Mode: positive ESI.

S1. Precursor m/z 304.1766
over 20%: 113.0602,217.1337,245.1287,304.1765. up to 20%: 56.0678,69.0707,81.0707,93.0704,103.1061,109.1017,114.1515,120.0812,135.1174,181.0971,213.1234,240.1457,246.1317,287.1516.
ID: Mass differences fit NH3 to 287.1516. By mass alone: 135.1174 C10H15+, 113.0602 C6H9O2+, 109.1017 C8H13+, 93.0704 C7H9+, 81.0707 C6H9+, 69.0707 C5H9+. No formula scored well. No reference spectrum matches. RT 14.7 min. Energy setting: 35.

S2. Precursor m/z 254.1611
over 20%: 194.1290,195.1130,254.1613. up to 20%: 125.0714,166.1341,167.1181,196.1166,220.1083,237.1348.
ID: Tentatively Verpacamide A, NC(N)=NCCCC1NC(=O)C2CCCN2C1=O or a related isomer (C11H19N5O2, [M+H]+). Likely class: Carboxylic acids and derivatives. (p = 0.60). RT 14.7 min. Energy setting: 35.
Peak formulas, by exact mass: 166.1341: C9H16N3+; 167.1181: C9H15N2O+; 194.1290: C10H16N3O+; 195.1130: C10H15N2O2+; 237.1348: C11H17N4O2+; 254.1613: precursor
Chance of each structure for C11H19N5O2 [M+H]+: Verpacamide A, NC(N)=NCCCC1NC(=O)C2CCCN2C1=O (0.60); something else (0.40)

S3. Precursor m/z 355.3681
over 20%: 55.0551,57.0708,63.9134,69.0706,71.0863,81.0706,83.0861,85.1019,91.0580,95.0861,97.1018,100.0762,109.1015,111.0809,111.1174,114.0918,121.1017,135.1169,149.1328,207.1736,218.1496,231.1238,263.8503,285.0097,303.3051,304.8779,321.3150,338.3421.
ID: Ion C22H47N2O+, likely [M+NH4]+ of C22H43NO; structure open. (p = 0.81). RT 14.7 min. Energy setting: 35.
Peak formulas, by exact mass: 55.0551: C4H7+; 57.0708: C4H9+; 69.0706: C5H9+; 71.0863: C5H11+; 81.0706: C6H9+; 83.0861: C6H11+; 85.1019: C6H13+; 95.0861: C7H11+; 97.1018: C7H13+; 100.0762: C5H10NO+; 109.1015: C8H13+; 111.0809: C7H11O+; 111.1174: C8H15+; 114.0918: C6H12NO+; 121.1017: C9H13+; 135.1169: C10H15+; 149.1328: C11H17+; 338.3421: C22H44NO+

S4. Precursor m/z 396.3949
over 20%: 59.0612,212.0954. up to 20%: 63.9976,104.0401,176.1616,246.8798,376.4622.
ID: Best ion formula, uncertain: C24H50N3O+. Another ion of the same compound would help confirm this. (p = 0.90). RT 14.7 min. Energy setting: 35.
Peak formulas, by exact mass: 59.0612: C2H7N2+

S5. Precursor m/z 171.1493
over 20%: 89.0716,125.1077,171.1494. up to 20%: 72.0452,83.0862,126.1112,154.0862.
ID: Ion C9H19N2O+, likely [M+H]+ of C9H18N2O; structure open. (p = 0.81) The spectrum may be mixed. RT 14.7 min. Energy setting: 35.
Peak formulas, by exact mass: 72.0452: C3H6NO+; 83.0862: C6H11+; 89.0716: C3H9N2O+; 125.1077: C7H13N2+; 171.1494: precursor

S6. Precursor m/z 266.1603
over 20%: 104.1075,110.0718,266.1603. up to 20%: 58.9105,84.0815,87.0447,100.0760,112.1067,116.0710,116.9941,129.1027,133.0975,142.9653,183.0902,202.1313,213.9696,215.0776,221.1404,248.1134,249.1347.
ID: Mass differences fit NH3 to 249.1347, C6H10O5 to 104.1075. By mass alone: 133.0975 C5H13N2O2+, 129.1027 C6H13N2O+, 116.0710 C5H10NO2+, 110.0718 C5H8N3+, 104.1075 C5H14NO+, 100.0760 C5H10NO+, 87.0447 C4H7O2+, 84.0815 C5H10N+. Often a marker: 110.0718 (histidine immonium), 104.1075 (choline), 84.0815 (lysine or pipecolate immonium); isomers are possible. No formula scored well. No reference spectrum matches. RT 14.7 min. Energy setting: 35.

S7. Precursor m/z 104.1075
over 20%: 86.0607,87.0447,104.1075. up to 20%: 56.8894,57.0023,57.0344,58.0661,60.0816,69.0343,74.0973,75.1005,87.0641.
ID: Composition C5H14NO+; not identified further. The spectrum may be mixed. RT 14.7 min. Energy setting: 35.

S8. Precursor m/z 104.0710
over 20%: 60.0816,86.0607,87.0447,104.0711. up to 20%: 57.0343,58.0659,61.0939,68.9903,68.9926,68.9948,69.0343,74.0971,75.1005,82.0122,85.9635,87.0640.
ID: Ion C4H10NO2+, likely [M+H]+ of C4H9NO2; structure open. (p = 0.89). RT 14.7 min. Energy setting: 35.
Peak formulas, by exact mass: 57.0343: C3H5O+; 58.0659: C3H8N+; 60.0816: C3H10N+; 69.0343: C4H5O+; 86.0607: C4H8NO+; 87.0447: C4H7O2+; 104.0711: precursor
Chance of each structure for C4H9NO2 [M+H]+: gamma-Aminobutyric acid, NCCCC(=O)O (0.35); something else (0.65)

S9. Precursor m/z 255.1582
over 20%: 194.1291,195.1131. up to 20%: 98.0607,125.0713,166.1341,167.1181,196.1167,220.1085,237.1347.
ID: No formula scored well. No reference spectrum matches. The spectrum may be mixed. RT 14.7 min. Energy setting: 35.

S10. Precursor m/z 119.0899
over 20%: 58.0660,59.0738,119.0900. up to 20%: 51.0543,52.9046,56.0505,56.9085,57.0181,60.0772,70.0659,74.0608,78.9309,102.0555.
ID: No formula scored well. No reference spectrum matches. RT 14.7 min. Energy setting: 35.

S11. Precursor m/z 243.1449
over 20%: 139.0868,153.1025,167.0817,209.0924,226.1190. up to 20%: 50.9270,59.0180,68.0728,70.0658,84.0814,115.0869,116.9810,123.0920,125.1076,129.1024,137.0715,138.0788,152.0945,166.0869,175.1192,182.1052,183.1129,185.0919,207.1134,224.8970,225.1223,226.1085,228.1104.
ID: Best ion formula, uncertain: C10H19N4O3+. (p = 0.51) The spectrum may be mixed. RT 14.7 min. Energy setting: 35.
Peak formulas, by exact mass: 70.0658: C4H8N+; 84.0814: C5H10N+; 123.0920: C7H11N2+; 125.1076: C7H13N2+; 129.1024: C6H13N2O+; 139.0868: C7H11N2O+; 152.0945: C8H12N2O+•; 153.1025: C8H13N2O+; 167.0817: C8H11N2O2+; 175.1192: C6H15N4O2+; 183.1129: C9H15N2O2+; 185.0919: C8H13N2O3+; 226.1190: C10H16N3O3+

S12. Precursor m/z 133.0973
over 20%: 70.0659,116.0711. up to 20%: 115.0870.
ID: Likely Ornithine, NCCCC(N)C(=O)O (C5H12N2O2, [M+H]+). (p = 0.83). RT 14.7 min. Energy setting: 35.
Peak formulas, by exact mass: 70.0659: C4H8N+; 115.0870: C5H11N2O+; 116.0711: C5H10NO2+
Chance of each structure for C5H12N2O2 [M+H]+: Ornithine, NCCCC(N)C(=O)O (0.83); something else (0.17)

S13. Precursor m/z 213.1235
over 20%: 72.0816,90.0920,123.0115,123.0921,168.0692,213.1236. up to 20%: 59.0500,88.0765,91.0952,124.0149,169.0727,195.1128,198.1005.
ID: Best ion formula, uncertain: C10H17N2O3+. (p = 0.83) The spectrum may be mixed. RT 14.8 min. Energy setting: 35.
Peak formulas, by exact mass: 59.0500: C3H7O+; 72.0816: C4H10N+; 88.0765: C4H10NO+; 90.0920: C4H12NO+; 123.0921: C7H11N2+; 195.1128: C10H15N2O2+; 213.1236: precursor

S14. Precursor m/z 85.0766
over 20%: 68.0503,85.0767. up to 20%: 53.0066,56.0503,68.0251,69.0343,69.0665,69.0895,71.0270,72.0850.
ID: Mass differences fit NH3 to 68.0503. By mass alone: 68.0503 C4H6N+. No formula scored well. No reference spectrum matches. RT 14.8 min. Energy setting: 35.

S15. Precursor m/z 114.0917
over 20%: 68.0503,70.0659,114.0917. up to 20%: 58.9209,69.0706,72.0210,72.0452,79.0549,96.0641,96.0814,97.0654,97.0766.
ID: Ion C6H12NO+, likely [M+H]+ of C6H11NO; structure open. (p = 0.78) The spectrum may be mixed. RT 14.8 min. Energy setting: 35.
Peak formulas, by exact mass: 68.0503: C4H6N+; 69.0706: C5H9+; 70.0659: C4H8N+; 79.0549: C6H7+; 96.0814: C6H10N+; 114.0917: precursor
Chance of each structure for C6H13NO2 [M+H-H2O]+: Aminocaproic acid, NCCCCCC(=O)O (0.08); Leucine, CC(C)CC(N)C(=O)O (0.03); something else (0.89)

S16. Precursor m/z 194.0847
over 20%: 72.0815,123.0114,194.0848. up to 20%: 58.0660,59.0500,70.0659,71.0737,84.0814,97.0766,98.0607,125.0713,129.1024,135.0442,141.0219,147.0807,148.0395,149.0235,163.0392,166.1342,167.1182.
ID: Best ion formula, uncertain: C7H16NO3S+. (p = 0.77). RT 14.8 min. Energy setting: 35.
Peak formulas, by exact mass: 70.0659: C4H8N+; 72.0815: C4H10N+; 84.0814: C5H10N+; 98.0607: C5H8NO+; 123.0114: C3H7O3S+; 194.0848: precursor
Chance of each structure: 3-[2-hydroxypropyl(methyl)amino]propane-1-sulfonic acid, CC(O)CN(C)CCCS(=O)(=O)O as [M+H-H2O]+ (0.15); C=C[N+](C)(C)CCCS(=O)(=O)O as [M]+ (in silico) (0.12); C[N+](C)(CCO)CCCS(=O)(=O)[O-] as [M+H-H2O]+ (0.05); something else (0.68)

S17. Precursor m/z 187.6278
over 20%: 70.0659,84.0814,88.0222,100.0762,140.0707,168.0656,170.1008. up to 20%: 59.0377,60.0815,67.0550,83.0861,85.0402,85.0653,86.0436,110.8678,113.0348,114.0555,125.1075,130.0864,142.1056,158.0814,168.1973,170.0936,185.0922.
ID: No formula scored well. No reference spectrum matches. The spectrum may be mixed. RT 14.8 min. Energy setting: 35.

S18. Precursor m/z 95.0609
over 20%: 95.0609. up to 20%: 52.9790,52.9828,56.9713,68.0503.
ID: Best ion formula, uncertain: C5H7N2+. (p = 0.54). RT 14.8 min. Energy setting: 35.
Peak formulas, by exact mass: 68.0503: C4H6N+; 95.0609: precursor
Chance of each structure for C5H6N2 [M+H]+: 1-Vinylimidazole, C=Cn1ccnc1 (0.30); something else (0.70)

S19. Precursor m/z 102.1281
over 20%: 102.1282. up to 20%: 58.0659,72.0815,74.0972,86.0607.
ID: [M+H]+ of C6H15N; best candidate, uncertain: Triethylamine, CCN(CC)CC. Likely class: Organonitrogen compounds. (p = 0.54). RT 14.8 min. Energy setting: 35.
Peak formulas, by exact mass: 58.0659: C3H8N+; 72.0815: C4H10N+; 74.0972: C4H12N+; 102.1282: precursor
Chance of each structure for C6H15N [M+H]+: Triethylamine, CCN(CC)CC (0.54); something else (0.46)

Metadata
Sample origin: Bacteroides fragilis
MS platform: Thermo Q-Exactive HF
Study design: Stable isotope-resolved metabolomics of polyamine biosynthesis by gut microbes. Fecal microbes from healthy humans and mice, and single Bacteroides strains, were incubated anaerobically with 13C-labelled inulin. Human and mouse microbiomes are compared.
Strain: ATCC 25285
Material: microbial cells
Time: 24 h
Treatment: 13C-labelled inulin tracer
Method: HILIC-HRMS
Study: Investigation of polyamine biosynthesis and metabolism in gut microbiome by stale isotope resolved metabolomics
